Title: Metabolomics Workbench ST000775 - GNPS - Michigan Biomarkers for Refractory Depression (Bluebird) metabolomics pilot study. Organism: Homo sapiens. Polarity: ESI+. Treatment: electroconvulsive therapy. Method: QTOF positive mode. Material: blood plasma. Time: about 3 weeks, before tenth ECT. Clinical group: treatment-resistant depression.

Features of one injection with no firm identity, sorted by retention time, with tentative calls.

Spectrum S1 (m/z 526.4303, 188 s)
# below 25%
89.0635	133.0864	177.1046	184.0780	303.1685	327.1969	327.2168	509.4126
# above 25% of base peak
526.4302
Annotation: The ion is C27H60NO8+. A better scan would help confirm this.

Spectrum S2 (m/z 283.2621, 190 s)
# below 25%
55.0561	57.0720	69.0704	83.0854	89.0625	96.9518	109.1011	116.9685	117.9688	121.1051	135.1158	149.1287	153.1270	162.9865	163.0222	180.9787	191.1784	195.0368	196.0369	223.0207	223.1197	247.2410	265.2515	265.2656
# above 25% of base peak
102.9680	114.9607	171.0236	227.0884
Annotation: The ion is C18H35O2+. Much of the strong signal is not assigned to this ion.

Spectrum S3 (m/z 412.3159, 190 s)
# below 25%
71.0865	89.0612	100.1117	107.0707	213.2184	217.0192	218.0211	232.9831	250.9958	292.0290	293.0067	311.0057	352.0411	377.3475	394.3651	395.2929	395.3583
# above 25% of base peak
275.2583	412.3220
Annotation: Formula candidates: C22H42N3O4+, score 0.90. The first would be C22H41N3O4 as [M+H]+. Assuming C22H42N3O4+: fragments: 395.2929 C22H39N2O4+, 275.2583 C16H35O3+, 107.0707 C4H11O3+, 100.1117 C6H14N+.

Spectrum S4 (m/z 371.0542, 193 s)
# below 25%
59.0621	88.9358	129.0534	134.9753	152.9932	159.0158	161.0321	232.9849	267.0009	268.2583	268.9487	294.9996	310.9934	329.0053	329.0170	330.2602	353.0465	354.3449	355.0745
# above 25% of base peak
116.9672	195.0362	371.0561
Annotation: Likely metal adduct ion.

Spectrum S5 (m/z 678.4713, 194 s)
# below 25%
125.0016	184.0738 [C5H15NO4P+]	362.2377	559.1791	598.5020	616.1562	617.1652	617.1908	618.1777	618.4451	620.5093	642.4863	661.4344	676.2795
# above 25% of base peak
678.4702 [C35H69NO9P+ precursor]
Annotation: Tentatively the lipid PC 27:1;O (C35H68NO9P, [M+H]+).

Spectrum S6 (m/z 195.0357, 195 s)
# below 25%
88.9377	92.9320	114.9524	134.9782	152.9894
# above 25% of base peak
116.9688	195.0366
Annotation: Likely inorganic or metal-containing ion.

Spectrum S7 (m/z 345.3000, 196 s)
# below 25%
57.0726	71.0865 [C5H11+]	81.0725	85.1015 [C6H13+]	95.0857 [C7H11+]	97.0997	109.1026	111.1144	123.1168	137.1337	253.2512	271.2629 [C17H35O2+ (C3H6O2 lost)]	328.0813
# above 25% of base peak
327.2889 [C20H39O3+ (H2O lost)]	345.2983 [C20H41O4+ precursor]
Annotation: Best ion formula, uncertain: C20H41O4+. A better scan would help confirm this.

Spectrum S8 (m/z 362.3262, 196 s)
# below 25%
57.0720	71.0868	81.0710	85.1025	95.0859 [C7H11+]	97.1021	109.1017	123.1166	271.2628 [C17H35O2+ (C3H9NO2 lost)]	362.3283 [C20H44NO4+ precursor]
# above 25% of base peak
253.2535 [C17H33O+]	327.2906 [C20H39O3+ (H2O + NH3 lost)]	345.3012 [C20H41O4+ (NH3 lost)]
Annotation: Likely the lipid MG 17:0 (C20H40O4, [M+NH4]+).

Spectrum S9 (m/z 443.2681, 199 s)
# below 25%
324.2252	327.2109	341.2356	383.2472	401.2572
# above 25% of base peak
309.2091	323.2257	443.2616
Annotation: Precursor loses C2H4O2 to 383.2472. Formula candidates: C29H35N2O2+, score 0.32; C21H39N4O4S+, score 0.11.

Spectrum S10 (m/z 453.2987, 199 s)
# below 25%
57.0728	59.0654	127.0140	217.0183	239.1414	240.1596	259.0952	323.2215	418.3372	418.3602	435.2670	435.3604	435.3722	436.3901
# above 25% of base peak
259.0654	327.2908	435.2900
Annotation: Best ion formula, uncertain: C22H46O7P+. A better scan would help confirm this.

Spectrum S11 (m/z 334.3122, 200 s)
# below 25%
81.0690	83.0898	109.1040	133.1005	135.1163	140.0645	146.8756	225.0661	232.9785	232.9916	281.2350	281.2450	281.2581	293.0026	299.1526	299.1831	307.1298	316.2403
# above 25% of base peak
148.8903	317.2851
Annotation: The ion is C22H40NO+. A better scan would help confirm this.

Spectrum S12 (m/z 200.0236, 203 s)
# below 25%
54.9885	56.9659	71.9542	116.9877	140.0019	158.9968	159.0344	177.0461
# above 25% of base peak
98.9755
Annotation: Probably not a sample metabolite as such: calcium adduct ion, CaC6H10NO4+.

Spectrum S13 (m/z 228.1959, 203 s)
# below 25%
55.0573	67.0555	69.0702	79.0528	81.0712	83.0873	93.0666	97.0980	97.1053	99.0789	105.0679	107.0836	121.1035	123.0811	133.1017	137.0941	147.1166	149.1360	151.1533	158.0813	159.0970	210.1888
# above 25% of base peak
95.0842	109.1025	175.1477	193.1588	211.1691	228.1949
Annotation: The ion is C13H26NO2+.

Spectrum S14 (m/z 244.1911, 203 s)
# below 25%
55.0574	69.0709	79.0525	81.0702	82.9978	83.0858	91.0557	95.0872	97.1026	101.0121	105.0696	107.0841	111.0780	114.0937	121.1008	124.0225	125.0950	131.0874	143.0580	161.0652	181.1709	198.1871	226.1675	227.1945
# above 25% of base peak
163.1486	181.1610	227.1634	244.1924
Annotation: The ion is C13H26NO3+. A better scan would help confirm this.

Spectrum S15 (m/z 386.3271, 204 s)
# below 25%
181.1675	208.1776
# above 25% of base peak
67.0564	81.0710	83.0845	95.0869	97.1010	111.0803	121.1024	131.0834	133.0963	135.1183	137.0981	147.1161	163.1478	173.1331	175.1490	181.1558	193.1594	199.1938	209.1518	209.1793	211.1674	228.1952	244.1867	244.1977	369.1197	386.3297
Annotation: By mass alone: 173.1331 C13H17+, 163.1478 C12H19+, 97.1010 C7H13+. Formula candidates: C22H44NO4+, score 0.32.

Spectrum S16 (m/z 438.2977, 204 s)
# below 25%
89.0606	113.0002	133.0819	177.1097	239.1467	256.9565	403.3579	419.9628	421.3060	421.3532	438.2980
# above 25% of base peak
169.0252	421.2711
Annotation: Best ion formula, uncertain: C21H45NO6P+. This spectrum alone may not be enough to confirm it.

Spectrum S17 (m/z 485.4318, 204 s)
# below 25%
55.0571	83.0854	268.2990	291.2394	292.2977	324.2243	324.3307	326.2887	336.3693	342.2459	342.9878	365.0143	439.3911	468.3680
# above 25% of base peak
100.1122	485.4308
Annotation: By mass alone: 100.1122 C6H14N+, 83.0854 C6H11+. Formula candidates: C28H57N2O4+, score 0.35.

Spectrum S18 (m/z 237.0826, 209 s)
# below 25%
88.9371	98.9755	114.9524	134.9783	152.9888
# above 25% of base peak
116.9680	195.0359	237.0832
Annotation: Probably not a sample metabolite as such: calcium adduct ion, CaC8H21O3S+.

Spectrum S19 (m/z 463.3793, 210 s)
# below 25%
59.0642	137.0642	139.0729	149.0939	165.0567	167.0686	177.0870	203.1001	249.1819	277.1862	342.0099	354.2994	385.3541	399.3636 [C28H47O+ (CH2O2 + H2O lost)]	403.3558 [C27H47O2+ (C2H4O2 lost)]	417.3596	417.3844	427.3492	427.3571 [C29H47O2+ (2 H2O lost)]	427.3678	427.3804	446.1103
# above 25% of base peak
445.3686 [C29H49O3+ (H2O lost)]	463.3776 [C29H51O4+ precursor]
Annotation: Best ion formula, uncertain: C29H51O4+. A better scan would help confirm this.
Candidates for C29H50O4 [M+H]+, with the chance of each: 9% Alpha-Tocospiro A, CC(=O)C1(O)C(C)=C(C)C(=O)C12CCC(C)(CCCC(C)CCCC(C)CCCC(C)C)O2; 4% 6-henicosyl-2,4-dihydroxy-3-methylbenzoic acid, CCCCCCCCCCCCCCCCCCCCCc1cc(O)c(C)c(O)c1C(=O)O; 4% CC1=C(CCC(C)(O)CCCC(C)CCCC(C)CCCC(C)C)C(=O)C2(C)OC2(C)C1=O; 3% CC(=O)C12OC(C)(CCCC(C)CCCC(C)CCCC(C)C)CCC1(O)C(=O)C(C)=C2C; 3% CC1=C(C)C(=O)C2(CCC(C)(O)CCCC(C)CCCC(C)CCCC(C)C)OC2(C)C1=O; 77% none of these
